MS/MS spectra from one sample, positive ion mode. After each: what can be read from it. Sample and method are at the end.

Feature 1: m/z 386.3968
280.2957 [2%]
282.3165 [84%] (C19H40N+ (C5H12O2 lost))
283.3245 [9%]
284.3321 [100%] (C19H42N+ (C5H10O2 lost))
285.3345 [12%]
296.3349 [3%]
298.3090 [2%]
300.3274 [92%] (C19H42NO+ (C5H10O lost))
301.3288 [12%]
338.3800 [6%] (C23H48N+ (CH4O2 lost))
339.3828 [3%]
368.3890 [16%] (C24H50NO+ (H2O lost))
369.3905 [4%]
386.3987 [5%] (precursor)
Likely formula C24H51NO2 ([M+H]+, ion C24H52NO2+). Observed at 9.4 min.

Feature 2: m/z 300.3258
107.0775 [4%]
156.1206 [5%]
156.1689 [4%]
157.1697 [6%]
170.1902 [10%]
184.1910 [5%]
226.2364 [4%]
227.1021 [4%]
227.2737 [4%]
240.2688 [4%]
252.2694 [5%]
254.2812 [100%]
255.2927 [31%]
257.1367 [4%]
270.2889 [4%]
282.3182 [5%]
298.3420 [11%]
The ion is C19H42NO+. This scan alone may not settle the call. Some main peaks are unassigned, so the spectrum may be mixed. Observed at 9.4 min.

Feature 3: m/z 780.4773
147.1194 [2%]
184.0757 [30%] (C12H10NO+)
185.0782 [3%]
206.0164 [2%]
207.9945 [3%]
344.1436 [6%]
400.2070 [6%]
401.2046 [2%]
456.2741 [8%]
462.1787 [3%]
490.2554 [4%] (C23H41NO8P+)
512.3367 [5%]
518.2415 [2%]
533.2918 [2%]
536.2715 [2%]
734.4403 [2%] (C40H65NO9P+ (C2H6O lost))
778.6071 [2%]
780.4813 [100%] (precursor)
Ion formula probably C42H71NO10P+. Observed at 9.5 min.

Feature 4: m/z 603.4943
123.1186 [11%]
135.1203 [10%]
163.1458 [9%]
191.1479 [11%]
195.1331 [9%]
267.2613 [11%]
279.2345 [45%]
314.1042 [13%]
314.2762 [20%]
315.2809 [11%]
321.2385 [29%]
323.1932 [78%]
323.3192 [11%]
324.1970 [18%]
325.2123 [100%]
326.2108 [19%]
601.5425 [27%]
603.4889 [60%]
Unassigned. Observed at 9.5 min.

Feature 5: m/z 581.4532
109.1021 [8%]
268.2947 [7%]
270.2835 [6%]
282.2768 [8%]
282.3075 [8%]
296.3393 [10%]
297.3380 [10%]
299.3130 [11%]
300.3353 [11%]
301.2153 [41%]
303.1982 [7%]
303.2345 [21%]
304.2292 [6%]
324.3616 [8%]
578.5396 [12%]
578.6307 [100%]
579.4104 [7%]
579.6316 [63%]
The ion is C36H62NaO4+. This scan alone may not settle the call. Some main peaks are unassigned, so the spectrum may be mixed. Observed at 9.5 min.

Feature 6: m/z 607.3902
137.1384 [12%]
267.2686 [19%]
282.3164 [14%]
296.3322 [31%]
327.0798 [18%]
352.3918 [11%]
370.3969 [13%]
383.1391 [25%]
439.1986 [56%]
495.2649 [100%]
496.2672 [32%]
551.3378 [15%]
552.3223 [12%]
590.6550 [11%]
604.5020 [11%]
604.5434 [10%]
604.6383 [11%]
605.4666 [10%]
Ion formula probably C38H56O4P+. This scan alone may not settle the call. Observed at 9.6 min.

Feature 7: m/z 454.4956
282.3157 [13%] (C19H40N+ (C11H24O lost))
300.3251 [100%] (C19H42NO+ (C11H22 lost))
301.3282 [16%]
338.3765 [4%]
452.5168 [38%]
Ion formula probably C30H64NO+. Observed at 9.6 min.

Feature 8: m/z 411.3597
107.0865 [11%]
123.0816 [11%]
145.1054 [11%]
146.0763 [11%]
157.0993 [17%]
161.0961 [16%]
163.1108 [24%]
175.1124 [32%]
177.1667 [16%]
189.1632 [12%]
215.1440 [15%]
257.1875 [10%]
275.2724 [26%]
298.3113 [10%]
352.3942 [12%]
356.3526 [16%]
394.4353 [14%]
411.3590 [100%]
Fragments with one fitting formula: 123.0816 C8H11O+, 107.0865 C8H11+. Observed at 9.6 min.

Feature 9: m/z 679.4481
198.1275 [8%]
265.2532 [9%] (C18H33O+)
363.1714 [10%] (C20H28O4P+)
399.1307 [14%]
400.1407 [9%]
455.2018 [66%] (C26H32O5P+)
511.2629 [100%] (C30H40O5P+ (C12H24 lost))
512.2632 [35%]
567.3278 [76%] (C34H48O5P+ (C8H16 lost))
568.3192 [24%]
569.3320 [10%]
623.3764 [39%]
624.3750 [9%]
624.4305 [7%]
676.7758 [8%]
677.4338 [8%]
677.4753 [9%]
679.4560 [22%] (precursor)
Likely formula C42H63O5P ([M+H]+, ion C42H64O5P+). Class: Organic phosphoric acids and derivatives. Observed at 9.6 min.

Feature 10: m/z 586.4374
282.1602 [2%]
306.1250 [6%] (C16H21NO3P+)
342.2211 [2%]
362.1865 [17%]
363.1922 [4%]
418.2495 [51%] (C24H37NO3P+ (C12H24 lost))
419.2524 [13%]
474.3122 [100%] (C28H45NO3P+ (C8H16 lost))
475.3155 [34%]
476.3195 [6%]
530.3749 [32%] (C32H53NO3P+ (C4H8 lost))
531.3780 [13%]
532.3837 [2%]
586.4373 [8%] (precursor)
Likely formula C36H60NO3P ([M+H]+, ion C36H61NO3P+). Class: Benzene and substituted derivatives. Observed at 9.7 min.
Possible structures for C36H60NO3P [M+H]+ (probability): CCCCN(CCCC)P(=O)(Oc1ccc(C(C)(C)C)cc1C(C)(C)C)Oc1ccc(C(C)(C)C)cc1C(C)(C)C (in silico) (0.11); CC(C)(C)c1cc(C(C)(C)C)c(OP(N)(=O)Oc2c(C(C)(C)C)cc(C(C)(C)C)cc2C(C)(C)C)c(C(C)(C)C)c1 (in silico) (0.03); other (0.86)

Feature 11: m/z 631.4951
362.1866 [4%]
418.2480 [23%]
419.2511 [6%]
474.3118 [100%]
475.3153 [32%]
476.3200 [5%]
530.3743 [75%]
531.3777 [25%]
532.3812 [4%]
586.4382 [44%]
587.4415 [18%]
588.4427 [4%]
Ion formula probably C37H68NaO6+. This scan alone may not settle the call. Some main peaks are unassigned, so the spectrum may be mixed. Observed at 9.7 min.

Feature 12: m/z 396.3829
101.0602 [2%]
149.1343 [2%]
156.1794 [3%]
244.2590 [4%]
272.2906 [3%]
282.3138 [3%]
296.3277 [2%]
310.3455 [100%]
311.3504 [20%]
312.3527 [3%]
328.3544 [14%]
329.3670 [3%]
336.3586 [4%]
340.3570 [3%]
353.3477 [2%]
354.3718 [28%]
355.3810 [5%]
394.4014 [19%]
Ion formula probably C25H50NO2+. This scan alone may not settle the call. Observed at 9.7 min.

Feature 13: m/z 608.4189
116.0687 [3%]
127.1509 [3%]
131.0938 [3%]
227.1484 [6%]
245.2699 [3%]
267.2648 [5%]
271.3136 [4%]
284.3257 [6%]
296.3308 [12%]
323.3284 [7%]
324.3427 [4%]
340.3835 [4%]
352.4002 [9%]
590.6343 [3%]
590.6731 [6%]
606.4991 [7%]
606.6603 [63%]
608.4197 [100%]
Ion formula probably C36H60NNaO3P+. Another ion of the same compound would help confirm this. Observed at 9.7 min.

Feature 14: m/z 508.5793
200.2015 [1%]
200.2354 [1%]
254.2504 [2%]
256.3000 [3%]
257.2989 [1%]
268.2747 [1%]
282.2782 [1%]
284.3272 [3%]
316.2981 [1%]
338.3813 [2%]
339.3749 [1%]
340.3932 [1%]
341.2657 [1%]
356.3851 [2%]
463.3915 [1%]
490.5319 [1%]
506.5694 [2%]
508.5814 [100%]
Ion formula probably C35H74N+. Observed at 9.8 min.

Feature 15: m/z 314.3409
142.1644 [3%]
184.2060 [5%] (C12H26N+ (C8H18O lost))
212.2309 [3%]
226.2525 [14%] (C15H32N+ (C5H12O lost))
244.2698 [7%]
254.2896 [5%]
255.2853 [3%]
268.3025 [8%] (C18H38N+ (C2H6O lost))
282.3166 [100%] (C19H40N+ (CH4O lost))
283.3200 [23%]
284.3207 [4%]
314.3381 [10%]
Ion formula probably C20H44NO+. This scan alone may not settle the call. Observed at 9.8 min.

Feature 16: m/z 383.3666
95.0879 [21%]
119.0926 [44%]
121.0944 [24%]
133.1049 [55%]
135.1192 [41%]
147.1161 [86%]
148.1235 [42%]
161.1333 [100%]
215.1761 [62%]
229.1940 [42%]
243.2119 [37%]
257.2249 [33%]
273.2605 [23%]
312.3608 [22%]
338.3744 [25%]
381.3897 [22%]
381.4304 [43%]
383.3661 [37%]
The ion is C28H47+. Observed at 9.8 min.

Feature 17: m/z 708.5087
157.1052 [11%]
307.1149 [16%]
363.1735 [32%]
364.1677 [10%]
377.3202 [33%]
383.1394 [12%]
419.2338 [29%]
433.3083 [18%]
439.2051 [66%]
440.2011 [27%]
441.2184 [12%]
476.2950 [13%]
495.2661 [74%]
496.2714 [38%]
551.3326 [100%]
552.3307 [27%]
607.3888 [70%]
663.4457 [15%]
No annotation. Observed at 9.8 min.

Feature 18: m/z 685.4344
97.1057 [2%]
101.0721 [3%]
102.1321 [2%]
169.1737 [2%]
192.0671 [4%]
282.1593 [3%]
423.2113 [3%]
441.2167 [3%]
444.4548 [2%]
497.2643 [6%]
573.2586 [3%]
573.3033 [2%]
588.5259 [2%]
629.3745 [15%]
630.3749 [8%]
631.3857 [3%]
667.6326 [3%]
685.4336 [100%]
The ion is C42H63NaO4P+. Another ion of the same compound would help confirm this. Observed at 9.8 min.

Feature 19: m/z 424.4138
99.0873 [7%]
123.1161 [14%]
133.0993 [7%]
142.1268 [8%]
159.1166 [7%] (C12H15+)
267.2714 [25%]
282.3102 [6%]
296.2910 [9%]
310.2577 [6%]
336.3561 [6%]
338.3774 [100%] (C23H48N+ (C4H6O2 lost))
339.3774 [17%]
356.3836 [9%]
364.3989 [11%]
382.4022 [11%]
394.4151 [8%]
408.4557 [7%]
422.4679 [16%]
Ion formula probably C27H54NO2+. This scan alone may not settle the call. Observed at 10.0 min.

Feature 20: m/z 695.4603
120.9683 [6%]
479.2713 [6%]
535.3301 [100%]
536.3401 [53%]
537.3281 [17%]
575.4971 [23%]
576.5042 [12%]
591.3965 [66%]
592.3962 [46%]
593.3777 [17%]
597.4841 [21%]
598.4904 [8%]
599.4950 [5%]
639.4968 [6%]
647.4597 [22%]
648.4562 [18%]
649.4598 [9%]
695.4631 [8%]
Ion formula probably C37H69NaO8P+. This scan alone may not settle the call. Observed at 10.0 min.

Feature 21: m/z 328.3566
142.1626 [2%]
174.1862 [7%] (C10H24NO+ (C11H22 lost))
184.2069 [2%]
198.2165 [2%]
212.2392 [4%] (C14H30N+ (C7H16O lost))
226.2556 [4%]
268.3030 [4%]
282.3159 [100%] (C19H40N+ (C2H6O lost))
283.3190 [26%]
284.3302 [3%]
328.3582 [14%] (precursor)
Likely formula C21H45NO ([M+H]+, ion C21H46NO+). This scan alone may not settle the call. Observed at 10.0 min.

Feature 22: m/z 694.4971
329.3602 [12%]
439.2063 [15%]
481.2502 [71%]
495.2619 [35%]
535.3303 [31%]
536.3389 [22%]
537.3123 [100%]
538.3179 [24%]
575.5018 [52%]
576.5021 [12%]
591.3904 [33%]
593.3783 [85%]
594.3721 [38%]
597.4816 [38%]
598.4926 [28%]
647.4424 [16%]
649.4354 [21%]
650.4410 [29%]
Unassigned. Observed at 10.1 min.

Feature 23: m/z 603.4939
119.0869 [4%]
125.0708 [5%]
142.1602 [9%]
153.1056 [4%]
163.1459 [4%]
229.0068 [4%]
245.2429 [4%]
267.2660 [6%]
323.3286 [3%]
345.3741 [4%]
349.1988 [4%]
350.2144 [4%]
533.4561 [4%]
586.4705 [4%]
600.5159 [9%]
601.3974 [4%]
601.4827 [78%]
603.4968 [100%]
Ion formula probably C38H67O5+. This scan alone may not settle the call. Observed at 10.1 min.

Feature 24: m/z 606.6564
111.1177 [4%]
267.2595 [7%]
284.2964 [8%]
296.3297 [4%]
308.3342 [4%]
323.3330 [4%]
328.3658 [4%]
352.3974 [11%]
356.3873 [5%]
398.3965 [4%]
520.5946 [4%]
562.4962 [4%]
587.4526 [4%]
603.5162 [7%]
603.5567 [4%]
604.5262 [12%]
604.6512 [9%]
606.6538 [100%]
Reads as siloxane background ion. This scan alone may not settle the call. Observed at 10.1 min.

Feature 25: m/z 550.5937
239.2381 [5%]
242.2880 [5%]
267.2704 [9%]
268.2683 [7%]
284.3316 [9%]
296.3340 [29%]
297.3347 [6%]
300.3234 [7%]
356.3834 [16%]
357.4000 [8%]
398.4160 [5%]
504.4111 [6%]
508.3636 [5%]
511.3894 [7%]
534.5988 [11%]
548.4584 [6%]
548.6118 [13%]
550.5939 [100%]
Ion formula probably C37H76NO+. This scan alone may not settle the call. Observed at 10.1 min.

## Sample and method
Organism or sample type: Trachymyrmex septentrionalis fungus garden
Acquired on: maXis
Run details: material: fungus garden; extract: dichloromethane:methanol 2:1; method: C18 reversed phase, ESI positive, maXis Q-TOF
Data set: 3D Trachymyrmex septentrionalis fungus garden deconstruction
